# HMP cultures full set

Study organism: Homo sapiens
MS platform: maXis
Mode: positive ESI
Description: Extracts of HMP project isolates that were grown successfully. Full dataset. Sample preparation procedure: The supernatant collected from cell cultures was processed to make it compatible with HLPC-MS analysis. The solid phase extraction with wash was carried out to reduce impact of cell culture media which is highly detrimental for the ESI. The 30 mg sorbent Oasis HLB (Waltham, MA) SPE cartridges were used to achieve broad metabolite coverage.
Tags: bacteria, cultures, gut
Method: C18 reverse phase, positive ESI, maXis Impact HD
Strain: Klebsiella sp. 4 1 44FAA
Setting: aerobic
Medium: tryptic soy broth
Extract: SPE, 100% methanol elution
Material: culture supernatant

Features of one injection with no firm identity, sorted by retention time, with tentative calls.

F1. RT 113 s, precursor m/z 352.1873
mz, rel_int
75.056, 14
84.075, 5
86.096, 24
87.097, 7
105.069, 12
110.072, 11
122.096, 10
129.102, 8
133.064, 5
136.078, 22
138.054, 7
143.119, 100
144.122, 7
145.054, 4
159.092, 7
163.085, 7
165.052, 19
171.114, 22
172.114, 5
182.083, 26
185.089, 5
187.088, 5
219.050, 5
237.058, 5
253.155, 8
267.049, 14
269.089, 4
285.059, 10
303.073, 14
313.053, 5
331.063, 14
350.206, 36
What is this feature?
Composition C17H26N3O5+; not identified further. A better scan would help confirm this.

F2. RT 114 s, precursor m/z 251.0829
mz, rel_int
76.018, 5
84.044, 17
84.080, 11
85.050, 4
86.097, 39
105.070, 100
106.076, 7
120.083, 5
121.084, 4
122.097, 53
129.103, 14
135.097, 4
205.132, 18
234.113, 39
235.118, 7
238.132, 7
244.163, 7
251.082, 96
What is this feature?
Likely formula C10H16N2O2S ([M+Na]+, ion C10H16N2NaO2S+). This ion alone may not settle the call. Estimated probability 0.86.
Annotated peaks: 251.082 = C10H16N2NaO2S+ precursor | 129.103 = C6H13N2O+ (C4H3NaOS lost) | 122.097 = C8H12N+ (C2H4NNaO2S lost) | 120.083 = C5H14NS+ (C5H2NNaO2 lost) | 105.070 = C8H9+ (C2H7N2NaO2S lost) | 86.097 = C5H12N+ (C5H4NNaO2S lost) | 84.080 = C5H10N+ (C5H6NNaO2S lost) | 84.044 = C4H6NO+ (C6H10NNaOS lost)

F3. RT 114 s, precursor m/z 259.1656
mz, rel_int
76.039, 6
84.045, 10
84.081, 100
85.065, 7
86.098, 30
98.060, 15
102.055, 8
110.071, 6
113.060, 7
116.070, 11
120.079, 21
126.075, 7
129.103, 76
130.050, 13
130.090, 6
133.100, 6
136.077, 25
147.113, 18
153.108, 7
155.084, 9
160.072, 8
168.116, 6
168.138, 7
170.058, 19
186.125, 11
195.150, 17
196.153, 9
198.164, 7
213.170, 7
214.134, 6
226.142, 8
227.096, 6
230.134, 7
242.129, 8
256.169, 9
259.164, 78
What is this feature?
Best ion formula, uncertain: C12H23N2O4+. Likely class: Carboxylic acids and derivatives. Estimated probability 0.54.
Structure candidates for C12H22N2O4 [M+H]+, most likely first: N6-Cyclopentyloxycarbon-yl-lysine (Cyc), NC(CCCCNC(=O)OC1CCCC1)C(=O)O: 38% | other: 62%
Annotated peaks: 259.164 = C12H23N2O4+ precursor | 195.150 = C11H19N2O+ (CH2O2 + H2O lost) | 168.138 = C10H18NO+ (C2H5NO3 lost) | 147.113 = C6H15N2O2+ (C6H8O2 lost) | 133.100 = C10H13+ (C2H10N2O4 lost) | 130.050 = C5H8NO3+ (C7H15NO lost) | 129.103 = C6H13N2O+ (C6H10O3 lost) | 116.070 = C5H10NO2+ (C7H13NO2 lost) | 113.060 = C6H9O2+ (C6H14N2O2 lost) | 102.055 = C4H8NO2+ (C8H15NO2 lost) | 98.060 = C5H8NO+ (C7H15NO3 lost) | 85.065 = C5H9O+ (C7H14N2O3 lost) | 84.081 = C5H10N+ (C7H13NO4 lost) | 84.045 = C4H6NO+ (C8H17NO3 lost) | 76.039 = C2H6NO2+ (C10H17NO2 lost)
